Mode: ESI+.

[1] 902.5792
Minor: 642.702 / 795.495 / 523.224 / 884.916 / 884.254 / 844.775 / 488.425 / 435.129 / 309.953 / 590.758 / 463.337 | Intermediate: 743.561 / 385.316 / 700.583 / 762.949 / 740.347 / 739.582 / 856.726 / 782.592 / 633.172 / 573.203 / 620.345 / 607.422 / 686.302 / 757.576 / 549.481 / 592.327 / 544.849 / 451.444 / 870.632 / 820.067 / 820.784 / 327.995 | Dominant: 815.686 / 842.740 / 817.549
Ion formula probably C47H85NO13P+. Much of the strong signal is not assigned to this ion. Elutes at 15.3 min.

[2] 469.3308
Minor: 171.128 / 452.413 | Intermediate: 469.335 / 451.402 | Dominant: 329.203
Ion formula probably C28H46NaO4+. A better scan would help confirm this. Much of the strong signal is not assigned to this ion. Elutes at 15.3 min.

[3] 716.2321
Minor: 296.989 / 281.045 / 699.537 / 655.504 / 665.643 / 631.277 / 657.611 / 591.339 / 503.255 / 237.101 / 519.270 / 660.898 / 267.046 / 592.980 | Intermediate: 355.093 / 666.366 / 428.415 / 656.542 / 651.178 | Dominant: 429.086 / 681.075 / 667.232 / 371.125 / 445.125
Likely siloxane background ion. A better scan would help confirm this. Elutes at 15.3 min.

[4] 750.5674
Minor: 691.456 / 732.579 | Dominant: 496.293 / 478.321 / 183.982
Ion formula probably C40H81NO9P+. A better scan would help confirm this. Much of the strong signal is not assigned to this ion. Elutes at 15.4 min.

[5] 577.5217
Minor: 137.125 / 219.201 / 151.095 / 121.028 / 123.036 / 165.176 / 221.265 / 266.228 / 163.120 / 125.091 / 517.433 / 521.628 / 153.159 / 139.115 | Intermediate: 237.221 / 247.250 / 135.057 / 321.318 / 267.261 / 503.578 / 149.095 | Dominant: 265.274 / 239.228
Ion formula probably C37H69O4+. Much of the strong signal is not assigned to this ion. Elutes at 15.5 min.

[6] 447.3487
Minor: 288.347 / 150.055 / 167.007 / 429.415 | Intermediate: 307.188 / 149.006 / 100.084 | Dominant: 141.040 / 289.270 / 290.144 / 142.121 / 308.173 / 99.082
Ion formula probably C28H47O4+. A better scan would help confirm this. Much of the strong signal is not assigned to this ion. Elutes at 15.5 min.

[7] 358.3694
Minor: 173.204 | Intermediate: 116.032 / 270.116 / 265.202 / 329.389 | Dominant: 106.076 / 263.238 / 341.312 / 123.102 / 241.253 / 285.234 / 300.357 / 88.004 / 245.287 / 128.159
Composition C22H48NO2+; not identified further. Much of the strong signal is not assigned to this ion. Elutes at 15.5 min.

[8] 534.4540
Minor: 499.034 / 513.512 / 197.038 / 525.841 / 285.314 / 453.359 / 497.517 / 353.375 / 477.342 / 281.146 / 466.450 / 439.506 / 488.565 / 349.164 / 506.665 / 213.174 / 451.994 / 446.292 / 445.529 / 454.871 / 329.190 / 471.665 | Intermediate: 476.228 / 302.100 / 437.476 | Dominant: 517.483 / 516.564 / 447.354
Ion formula probably C33H60NO4+. A better scan would help confirm this. Much of the strong signal is not assigned to this ion. Elutes at 15.6 min.

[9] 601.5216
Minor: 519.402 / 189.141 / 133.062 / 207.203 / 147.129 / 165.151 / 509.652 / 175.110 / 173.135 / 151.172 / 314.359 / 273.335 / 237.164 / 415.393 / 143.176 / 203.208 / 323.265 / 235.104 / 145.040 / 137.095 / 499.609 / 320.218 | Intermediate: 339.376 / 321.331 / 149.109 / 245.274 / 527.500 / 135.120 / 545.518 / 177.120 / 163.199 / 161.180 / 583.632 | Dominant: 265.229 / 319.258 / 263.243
Ion formula probably C39H69O4+. A better scan would help confirm this. Much of the strong signal is not assigned to this ion. Elutes at 15.6 min.

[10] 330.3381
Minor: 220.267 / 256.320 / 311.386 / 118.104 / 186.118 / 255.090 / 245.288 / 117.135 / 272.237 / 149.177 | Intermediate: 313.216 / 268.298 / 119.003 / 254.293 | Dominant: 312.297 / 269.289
Ion formula probably C20H44NO2+. Much of the strong signal is not assigned to this ion. Elutes at 15.6 min.

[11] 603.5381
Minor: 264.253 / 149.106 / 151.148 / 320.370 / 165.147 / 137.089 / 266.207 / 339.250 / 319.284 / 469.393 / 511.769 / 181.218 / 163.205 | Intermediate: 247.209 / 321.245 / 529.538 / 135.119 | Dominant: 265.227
Composition C39H71O4+; not identified further. A better scan would help confirm this. Much of the strong signal is not assigned to this ion. Elutes at 15.6 min.

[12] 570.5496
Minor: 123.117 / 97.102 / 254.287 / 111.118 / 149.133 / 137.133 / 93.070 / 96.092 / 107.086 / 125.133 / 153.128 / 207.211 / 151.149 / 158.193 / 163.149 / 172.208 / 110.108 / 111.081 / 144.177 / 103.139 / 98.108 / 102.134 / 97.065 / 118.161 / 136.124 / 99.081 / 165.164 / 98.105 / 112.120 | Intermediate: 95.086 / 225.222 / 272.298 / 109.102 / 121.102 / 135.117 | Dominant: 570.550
Low-mass fragments fit 163.149 C12H19+, 153.128 C10H17O+, 151.149 C11H19+, 149.133 C11H17+, 137.133 C10H17+, 135.117 C10H15+, 125.133 C9H17+, 123.117 C9H15+, 121.102 C9H13+, 111.118 C8H15+, 111.081 C7H11O+, 109.102 C8H13+, 107.086 C8H11+, 97.102 C7H13+, 95.086 C7H11+, 93.070 C7H9+. Elutes at 15.8 min.

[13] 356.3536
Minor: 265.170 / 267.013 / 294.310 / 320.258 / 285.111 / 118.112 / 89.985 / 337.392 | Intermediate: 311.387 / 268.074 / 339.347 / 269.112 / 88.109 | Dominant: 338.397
Ion formula probably C22H46NO2+. Much of the strong signal is not assigned to this ion. Elutes at 15.8 min.

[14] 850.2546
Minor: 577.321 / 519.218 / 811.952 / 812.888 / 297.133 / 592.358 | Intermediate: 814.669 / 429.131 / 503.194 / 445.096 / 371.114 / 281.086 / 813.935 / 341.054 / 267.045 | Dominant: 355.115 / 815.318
Likely siloxane background ion. A better scan would help confirm this. Elutes at 15.8 min.

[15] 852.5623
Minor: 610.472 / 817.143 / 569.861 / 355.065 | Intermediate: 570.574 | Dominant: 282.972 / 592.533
Ion formula probably C43H83NO13P+. A better scan would help confirm this. Elutes at 15.9 min.
Annotated peaks: 592.533 C37H70NO4+; 610.472 C35H64NO7+

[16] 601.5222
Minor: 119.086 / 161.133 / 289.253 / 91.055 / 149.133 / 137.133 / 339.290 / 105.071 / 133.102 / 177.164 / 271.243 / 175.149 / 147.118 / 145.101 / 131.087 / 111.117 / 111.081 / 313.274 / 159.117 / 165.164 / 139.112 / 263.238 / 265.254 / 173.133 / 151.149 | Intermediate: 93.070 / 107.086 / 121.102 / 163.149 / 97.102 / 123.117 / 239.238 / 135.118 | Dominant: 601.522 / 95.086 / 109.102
Ion C39H69O4+, likely [M+H-H2O]+ of C39H70O5; structure open. Elutes at 16.0 min.
Annotated peaks: 91.055 C7H7+; 93.070 C7H9+; 95.086 C7H11+; 97.102 C7H13+; 105.071 C8H9+; 107.086 C8H11+; 109.102 C8H13+; 111.081 C7H11O+; 111.117 C8H15+; 119.086 C9H11+; 121.102 C9H13+; 123.117 C9H15+; 131.087 C10H11+; 133.102 C10H13+; 135.118 C10H15+; 137.133 C10H17+; 139.112 C9H15O+; 145.101 C11H13+; 147.118 C11H15+; 149.133 C11H17+; 151.149 C11H19+; 159.117 C12H15+; 161.133 C12H17+; 163.149 C12H19+; 165.164 C12H21+; 173.133 C13H17+; 175.149 C13H19+; 177.164 C13H21+; 239.238 C16H31O+; 263.238 C18H31O+; 265.254 C18H33O+; 271.243 C20H31+; 289.253 C20H33O+; 339.290 C21H39O3+; 601.522 precursor

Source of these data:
Organism or sample type: Homo sapiens
Instrument: LTQ Orbitrap Velos
Preparation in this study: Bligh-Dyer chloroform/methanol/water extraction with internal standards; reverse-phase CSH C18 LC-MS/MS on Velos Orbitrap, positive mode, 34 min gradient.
Run details: strain: HEK293T; material: cells; treatment: viral protein NSP12 plasmid; time: 48 h
Dataset: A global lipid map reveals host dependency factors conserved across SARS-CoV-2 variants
